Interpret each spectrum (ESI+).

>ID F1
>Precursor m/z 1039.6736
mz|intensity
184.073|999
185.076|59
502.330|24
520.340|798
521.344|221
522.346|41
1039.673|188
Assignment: Ion formula probably C52H101N2O14P2+. It comes off at 6.7 min.

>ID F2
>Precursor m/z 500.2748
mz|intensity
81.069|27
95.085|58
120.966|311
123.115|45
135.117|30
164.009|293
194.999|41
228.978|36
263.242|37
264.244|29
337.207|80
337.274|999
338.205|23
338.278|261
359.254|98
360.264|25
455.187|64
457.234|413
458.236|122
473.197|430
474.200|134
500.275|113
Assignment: Ion formula probably C23H44NNaO7P+. A better scan would help confirm this. It comes off at 6.7 min.

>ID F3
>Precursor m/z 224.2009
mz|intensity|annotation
67.055|39|C5H7+
81.033|227|C5H5O+
81.070|168|C6H9+
83.049|45|C5H7O+
84.044|66|C4H6NO+
95.048|145|C6H7O+
98.060|234|C5H8NO+
100.112|61|C6H14N+
105.069|39|C8H9+
109.063|78|
109.101|144|C8H13+
112.075|73|C6H10NO+
123.116|98|C9H15+
126.091|89|C7H12NO+ (loss of C7H14)
133.101|73|
150.127|42|C10H16N+ (loss of C4H10O)
151.110|176|C10H15O+ (loss of C4H11N)
152.108|54|
154.123|98|C9H16NO+ (loss of C5H10)
168.138|490|C10H18NO+ (loss of C4H8)
169.141|63|
224.201|999|precursor
Assignment: Likely the lipid FA 10:2 amide of isobutylamine (C14H25NO, [M+H]+). It comes off at 6.8 min.

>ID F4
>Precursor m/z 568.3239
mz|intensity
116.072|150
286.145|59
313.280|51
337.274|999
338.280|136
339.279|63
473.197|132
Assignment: Ion formula probably C26H51NO10P+. Likely class: Glycerophospholipids. It comes off at 6.7 min.

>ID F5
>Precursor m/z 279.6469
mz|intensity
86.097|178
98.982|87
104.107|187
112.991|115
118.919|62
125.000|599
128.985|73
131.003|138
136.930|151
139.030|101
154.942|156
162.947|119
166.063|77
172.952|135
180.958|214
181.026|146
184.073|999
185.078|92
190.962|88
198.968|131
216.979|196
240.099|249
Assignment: No formula scored well. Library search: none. It comes off at 6.7 min.

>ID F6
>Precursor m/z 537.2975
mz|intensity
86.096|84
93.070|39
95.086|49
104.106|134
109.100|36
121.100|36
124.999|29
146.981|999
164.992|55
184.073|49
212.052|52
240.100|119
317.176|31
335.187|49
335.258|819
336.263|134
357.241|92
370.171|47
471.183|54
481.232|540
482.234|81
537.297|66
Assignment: Mass differences fit C4H8 to 481.232. Low-mass fragments fit 104.106 C5H14NO+, 86.096 C5H12N+. No formula scored well. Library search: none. It comes off at 6.4 min.

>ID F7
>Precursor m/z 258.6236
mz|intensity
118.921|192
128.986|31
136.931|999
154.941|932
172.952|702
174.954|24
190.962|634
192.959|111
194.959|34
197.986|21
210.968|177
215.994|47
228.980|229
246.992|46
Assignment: Likely inorganic or metal-containing ion. It comes off at 6.7 min.

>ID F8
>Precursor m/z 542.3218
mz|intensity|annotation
86.097|87|C5H12N+
95.086|32|
104.107|79|C5H14NO+
146.981|999|C2H5NaO4P+
147.984|29|
164.991|51|C2H7NaO5P+
184.072|39|
212.052|32|
240.099|97|
263.237|26|
337.206|43|
337.274|746|C21H37O3+
338.277|207|
359.256|70|
371.180|26|
473.196|39|
483.249|683|C23H41NaO7P+ (loss of C3H9N)
484.251|181|
485.257|31|
539.313|40|
539.816|30|
542.322|294|
Assignment: Likely formula C26H50NO7P ([M+Na]+, ion C26H50NNaO7P+). Likely class: Glycerophospholipids. It comes off at 6.7 min.

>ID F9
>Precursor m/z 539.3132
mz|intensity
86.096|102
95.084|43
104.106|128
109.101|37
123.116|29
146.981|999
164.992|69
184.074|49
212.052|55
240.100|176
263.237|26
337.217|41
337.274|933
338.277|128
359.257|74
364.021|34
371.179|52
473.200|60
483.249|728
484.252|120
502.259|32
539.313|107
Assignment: Mass differences fit C4H8 to 483.249. Low-mass fragments fit 104.106 C5H14NO+, 86.096 C5H12N+. No formula scored well. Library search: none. It comes off at 6.7 min.

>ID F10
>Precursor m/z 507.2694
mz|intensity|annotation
95.085|60|C7H11+
176.990|66|
195.003|999|C3H9NaO6P+
196.008|52|
239.243|41|
257.249|62|
313.274|784|C19H37O3+
314.277|192|
365.269|42|
507.271|119|precursor
Assignment: Likely the lipid LPG 16:0 (C22H45O9P, [M+Na]+). It comes off at 7.0 min.

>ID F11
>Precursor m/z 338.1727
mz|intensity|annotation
67.056|60|
69.070|78|C5H9+
81.071|108|
83.084|72|
93.068|77|
95.085|173|C7H11+
97.101|46|C7H13+
109.100|95|C8H13+
119.085|50|C9H11+
133.096|48|
135.116|56|C10H15+
137.128|46|
147.116|74|C11H15+
338.173|999|precursor
Assignment: Likely piperettine, O=C(CCCCC=Cc1ccc2c(c1)OCO2)N1CCCCC1 (C19H25NO3, [M+Na]+). Likely class: Benzodioxoles. This ion alone may not settle the call. It comes off at 6.7 min.

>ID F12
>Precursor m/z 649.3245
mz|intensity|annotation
334.141|345|C19H21NNaO3+
335.145|195|C16H24NaO6+
336.157|999|C19H23NNaO3+
337.105|69|
337.159|176|
338.164|32|
Assignment: Ion formula probably C38H46N2NaO6+. It comes off at 6.5 min.

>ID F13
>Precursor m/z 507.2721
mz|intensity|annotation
81.070|35|
93.069|27|
95.085|59|C7H11+
107.085|37|
109.101|43|C8H13+
121.101|40|C9H13+
123.116|25|
133.101|25|
135.116|54|C10H15+
149.132|23|
173.021|26|
184.073|145|C9H12O4+•
261.221|39|
266.210|38|
335.258|999|C21H35O3+
336.261|267|
337.264|31|
Assignment: Likely the lipid LPG 18:3 (C24H43O9P, [M+H]+). It comes off at 6.4 min.

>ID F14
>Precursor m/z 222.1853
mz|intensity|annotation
81.034|267|C5H5O+
81.071|48|
83.049|46|C5H7O+
95.048|60|C6H7O+
98.060|391|C5H8NO+
108.080|38|C7H10N+
109.101|44|C8H13+
110.095|139|C7H12N+
124.076|241|C7H10NO+ (loss of C7H14)
124.110|41|
133.100|58|C10H13+ (loss of C4H11NO)
136.076|56|C8H10NO+ (loss of C6H14)
137.084|38|
138.089|52|
139.099|41|
150.090|104|
151.110|166|C10H15O+ (loss of C4H9N)
152.109|155|
165.115|48|C10H15NO+•
168.175|60|
194.190|115|C13H24N+ (loss of CO)
222.185|999|precursor
Assignment: A weak lead: FA 10:2 amide of pyrrolidine, C14H23NO, [M+H]+. This spectrum alone may not be enough to confirm it. It comes off at 6.6 min.

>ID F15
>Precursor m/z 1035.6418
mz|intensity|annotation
184.073|999|C5H15NO4P+
185.076|60|
500.313|23|
518.324|754|
519.328|215|
520.330|38|
1035.642|167|precursor
Assignment: Likely the lipid LPC 18:3 (C26H48NO7P, [2M+H]+). This ion alone may not settle the call. It comes off at 6.4 min.

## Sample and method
Source given for the study: food metagenome
Acquired on: maXis
Extract: ethanol-water
Material: food
Method: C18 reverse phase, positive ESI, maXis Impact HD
Dataset: GFOP - Food - Plate1-26;28
